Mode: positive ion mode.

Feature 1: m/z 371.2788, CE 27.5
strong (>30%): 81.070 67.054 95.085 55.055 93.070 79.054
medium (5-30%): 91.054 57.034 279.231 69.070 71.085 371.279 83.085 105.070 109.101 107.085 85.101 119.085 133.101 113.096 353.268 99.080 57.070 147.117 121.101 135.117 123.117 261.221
C21H39O5+; most likely C21H38O5 as [M+H]+. No structure assigned. Confidence 0.72.

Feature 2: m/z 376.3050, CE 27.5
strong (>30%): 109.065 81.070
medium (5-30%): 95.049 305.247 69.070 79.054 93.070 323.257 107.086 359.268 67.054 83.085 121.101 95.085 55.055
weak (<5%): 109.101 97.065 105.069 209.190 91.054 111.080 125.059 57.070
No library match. Formula candidates: C20H42NO5+, score 0.77. Top candidate: [M+NH4]+ of C20H38O5. Fragments with one fitting formula: 109.065 C7H9O+, 95.049 C6H7O+, 81.070 C6H9+, 79.054 C6H7+, 69.070 C5H9+.

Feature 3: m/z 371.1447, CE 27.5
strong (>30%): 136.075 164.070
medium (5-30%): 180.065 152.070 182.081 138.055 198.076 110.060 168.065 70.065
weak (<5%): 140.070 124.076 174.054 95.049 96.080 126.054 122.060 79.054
Best ion formula, uncertain: C16H23N2O8+. Confidence 0.88.

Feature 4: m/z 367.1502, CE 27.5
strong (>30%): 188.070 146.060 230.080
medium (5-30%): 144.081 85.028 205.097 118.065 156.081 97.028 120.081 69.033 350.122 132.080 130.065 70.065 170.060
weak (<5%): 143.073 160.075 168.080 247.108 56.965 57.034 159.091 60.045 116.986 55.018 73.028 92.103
Tentatively 1-beta-D-Glucopyranosyl-L-tryptophan, NC(Cc1cn(C2OC(CO)C(O)C(O)C2O)c2ccccc12)C(=O)O or a related isomer (C17H22N2O7, [M+H]+). Confidence 0.60.
Possible structures for C17H22N2O7 [M+H]+ (probability): Tryptophan 2-C-mannoside, NC(Cc1c(C2OC(CO)C(O)C(O)C2O)[nH]c2ccccc12)C(=O)O, p=0.29; 1-beta-D-Glucopyranosyl-L-tryptophan, NC(Cc1cn(C2OC(CO)C(O)C(O)C2O)c2ccccc12)C(=O)O, p=0.09; NC(Cc1c[nH]c2ccccc12)C(=O)OC1C(O)OC(CO)C(O)C1O, p=0.04; something else, p=0.58

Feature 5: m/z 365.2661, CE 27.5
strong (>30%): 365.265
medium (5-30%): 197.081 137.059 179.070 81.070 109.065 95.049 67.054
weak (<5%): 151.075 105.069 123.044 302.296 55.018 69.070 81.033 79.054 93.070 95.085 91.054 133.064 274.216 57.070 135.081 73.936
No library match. Formula: undetermined. Fragments with one fitting formula: 151.075 C9H11O2+, 109.065 C7H9O+, 95.049 C6H7O+, 81.070 C6H9+, 67.054 C5H7+.

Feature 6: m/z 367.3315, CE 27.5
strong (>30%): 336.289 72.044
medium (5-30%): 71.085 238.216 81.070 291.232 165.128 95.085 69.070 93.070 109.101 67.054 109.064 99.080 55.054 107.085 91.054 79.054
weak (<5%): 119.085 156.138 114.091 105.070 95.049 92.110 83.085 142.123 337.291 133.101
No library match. Formula candidates: C22H43N2O2+, score 0.67. Mass differences fit CH5N to 336.289. Fragments with one fitting formula: 165.128 C11H17O+, 95.085 C7H11+, 81.070 C6H9+, 72.044 C3H6NO+, 71.085 C5H11+.

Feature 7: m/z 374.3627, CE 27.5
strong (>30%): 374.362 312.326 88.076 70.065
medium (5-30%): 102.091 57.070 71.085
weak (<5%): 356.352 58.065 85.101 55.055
Tentatively 2-[hexadecyl-[2-(2-hydroxyethoxy)ethyl]amino]ethanol, CCCCCCCCCCCCCCCCN(CCO)CCOCCO or a related isomer (C22H47NO3, [M+H]+). Confidence 0.61.
Possible structures for C22H47NO3 [M+H]+ (probability): 2-[hexadecyl-[2-(2-hydroxyethoxy)ethyl]amino]ethanol, CCCCCCCCCCCCCCCCN(CCO)CCOCCO, p=0.61; something else, p=0.39

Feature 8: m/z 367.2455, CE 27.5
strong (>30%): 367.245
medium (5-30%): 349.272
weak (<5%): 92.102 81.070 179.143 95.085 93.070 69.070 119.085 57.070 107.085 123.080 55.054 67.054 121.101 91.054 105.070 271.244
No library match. Formula: undetermined. Fragments with one fitting formula: 119.085 C9H11+, 95.085 C7H11+, 93.070 C7H9+, 81.070 C6H9+, 69.070 C5H9+.

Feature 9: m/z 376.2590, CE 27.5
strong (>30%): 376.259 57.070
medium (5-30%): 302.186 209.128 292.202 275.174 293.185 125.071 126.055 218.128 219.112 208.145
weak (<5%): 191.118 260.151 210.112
Likely CC(C)(C)C(=O)Nc1cc(NC(=O)C(C)(C)C)cc(NC(=O)C(C)(C)C)c1 (C21H33N3O3, [M+H]+). Confidence 0.75.
Possible structures for C21H33N3O3 [M+H]+ (probability): CC(C)(C)C(=O)Nc1cc(NC(=O)C(C)(C)C)cc(NC(=O)C(C)(C)C)c1, p=0.75; something else, p=0.25

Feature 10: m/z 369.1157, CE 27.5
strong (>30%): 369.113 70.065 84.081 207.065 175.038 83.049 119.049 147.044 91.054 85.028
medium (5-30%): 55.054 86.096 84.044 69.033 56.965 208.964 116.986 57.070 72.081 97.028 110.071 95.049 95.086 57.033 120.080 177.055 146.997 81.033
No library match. Formula candidates: C13H17N6O7+, score 0.20. Fragments with one fitting formula: 91.054 C7H7+, 85.028 C4H5O2+, 84.081 C5H10N+, 83.049 C5H7O+, 70.065 C4H8N+. Possible markers: 91.054 (benzyl or tropylium), 84.081 (lysine or pipecolate immonium), 70.065 (proline immonium).

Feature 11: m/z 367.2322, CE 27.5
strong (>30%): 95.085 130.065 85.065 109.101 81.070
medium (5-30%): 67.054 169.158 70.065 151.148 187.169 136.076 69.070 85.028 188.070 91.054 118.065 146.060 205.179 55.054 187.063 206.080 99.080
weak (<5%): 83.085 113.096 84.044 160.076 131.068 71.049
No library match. Formula: undetermined. Mass differences fit C6H12O6 to 187.169. Fragments with one fitting formula: 130.065 C9H8N+, 109.101 C8H13+, 95.085 C7H11+, 85.065 C5H9O+, 81.070 C6H9+. Possible markers: 130.065 (indole methylene).

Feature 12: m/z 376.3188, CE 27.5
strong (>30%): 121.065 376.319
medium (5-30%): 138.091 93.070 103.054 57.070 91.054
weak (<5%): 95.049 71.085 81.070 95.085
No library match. Formula: undetermined. Fragments with one fitting formula: 138.091 C8H12NO+, 121.065 C8H9O+, 103.054 C8H7+, 93.070 C7H9+, 57.070 C4H9+.

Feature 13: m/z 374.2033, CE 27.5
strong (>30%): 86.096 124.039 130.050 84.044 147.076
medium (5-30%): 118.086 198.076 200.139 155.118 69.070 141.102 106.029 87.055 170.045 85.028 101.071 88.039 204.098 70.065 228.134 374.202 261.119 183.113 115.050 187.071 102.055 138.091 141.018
C15H28N5O6+; most likely C15H27N5O6 as [M+H]+. No structure assigned. Confidence 0.79.
Possible structures for C15H27N5O6 [M+H]+ (probability): Asn-Ile-Gln, CCC(C)C(NC(=O)C(N)CC(N)=O)C(=O)NC(CCC(N)=O)C(=O)O, p=0.05; Leu-Asn-Gln, CC(C)CC(N)C(=O)NC(CC(N)=O)C(=O)NC(CCC(N)=O)C(=O)O, p=0.05; CCC(C)C(N)C(=O)NCC(=O)NCC(=O)NC(CCC(N)=O)C(=O)O (in silico), p=0.05; CC(C)CC(N)C(=O)NCC(=O)NCC(=O)NC(CCC(N)=O)C(=O)O (in silico), p=0.03; something else, p=0.82

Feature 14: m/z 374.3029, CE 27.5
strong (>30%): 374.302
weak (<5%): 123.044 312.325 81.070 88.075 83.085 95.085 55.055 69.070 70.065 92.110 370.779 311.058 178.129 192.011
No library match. Formula: undetermined. Fragments with one fitting formula: 123.044 C7H7O2+, 95.085 C7H11+, 88.075 C4H10NO+, 83.085 C6H11+, 81.070 C6H9+.

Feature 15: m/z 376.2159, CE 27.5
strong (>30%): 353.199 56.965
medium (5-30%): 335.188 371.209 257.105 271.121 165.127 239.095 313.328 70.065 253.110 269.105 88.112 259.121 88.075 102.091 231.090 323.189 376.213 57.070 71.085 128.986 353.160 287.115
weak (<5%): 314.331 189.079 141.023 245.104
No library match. Formula: undetermined. Fragments with one fitting formula: 165.127 C11H17O+, 102.091 C5H12NO+, 88.112 C5H14N+, 88.075 C4H10NO+, 70.065 C4H8N+. Possible markers: 70.065 (proline immonium).

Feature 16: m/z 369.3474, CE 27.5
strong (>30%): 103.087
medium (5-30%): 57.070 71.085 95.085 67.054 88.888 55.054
C22H45N2O2+; most likely C22H44N2O2 as [M+H]+. No structure assigned. Confidence 0.78.

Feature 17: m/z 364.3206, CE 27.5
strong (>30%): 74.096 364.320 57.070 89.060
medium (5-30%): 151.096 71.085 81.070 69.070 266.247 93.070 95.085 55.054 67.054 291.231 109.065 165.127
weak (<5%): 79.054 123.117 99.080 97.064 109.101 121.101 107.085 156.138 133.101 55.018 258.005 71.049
A weak lead: FA 19:3;O amide of isobutylamine, C23H41NO2, [M+H]+. Confidence 0.56.

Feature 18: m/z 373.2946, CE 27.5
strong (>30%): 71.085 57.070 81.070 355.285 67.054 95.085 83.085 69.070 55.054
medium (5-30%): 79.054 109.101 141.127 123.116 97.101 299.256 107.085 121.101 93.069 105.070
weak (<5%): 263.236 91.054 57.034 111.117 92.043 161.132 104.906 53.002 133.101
Likely the lipid MG 18:1;O (C21H40O5, [M+H]+). Confidence 0.87.

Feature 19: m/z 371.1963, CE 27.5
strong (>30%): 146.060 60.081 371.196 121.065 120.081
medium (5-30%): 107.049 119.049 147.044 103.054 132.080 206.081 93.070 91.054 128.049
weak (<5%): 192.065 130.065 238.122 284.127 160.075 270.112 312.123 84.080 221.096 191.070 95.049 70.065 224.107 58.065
C21H27N2O4+; most likely C21H27N2O4 as [M]+. No structure assigned. Confidence 0.84.
Possible structures for C21H27N2O4 [M]+ (probability): C[N+](C)(C)C(Cc1ccc(O)cc1)C(=O)NC(Cc1ccccc1)C(=O)O (in silico), p=0.22; something else, p=0.78

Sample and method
Species named by the depositors: Triticum aestivum
Instrument: Q Exactive
Title: Reference metabolome of Triticum aestivum, several tissues, redundant spectra removed
